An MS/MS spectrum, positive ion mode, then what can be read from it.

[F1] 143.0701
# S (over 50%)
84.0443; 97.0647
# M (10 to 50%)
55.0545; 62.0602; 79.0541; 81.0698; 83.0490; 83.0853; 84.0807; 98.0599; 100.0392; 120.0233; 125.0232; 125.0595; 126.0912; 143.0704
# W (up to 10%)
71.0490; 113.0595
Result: Precursor loses H2O to 125.0595, CH2O2 to 97.0647, C2H4O2 to 83.0490, CH2O2 + H2O to 79.0541. Small ions: 125.0595 C7H9O2+, 113.0595 C6H9O2+, 100.0392 C4H6NO2+, 98.0599 C5H8NO+, 97.0647 C6H9O+, 84.0443 C4H6NO+, 83.0853 C6H11+, 83.0490 C5H7O+, 81.0698 C6H9+, 79.0541 C6H7+, 71.0490 C4H7O+, 62.0602 C2H8NO+, 55.0545 C4H7+. Possible markers: 84.0443 (glutamate or glutamine fragment). No formula scored well. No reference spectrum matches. Retention time: 32 s.

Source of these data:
Organism or sample type: Alternaria
Mass spectrometer: Q Exactive
Sample: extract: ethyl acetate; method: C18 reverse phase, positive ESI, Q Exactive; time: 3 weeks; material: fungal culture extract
Project: Chemical and Genetic Fungal Diversity
Tags: LCMS, ALTERNARIA
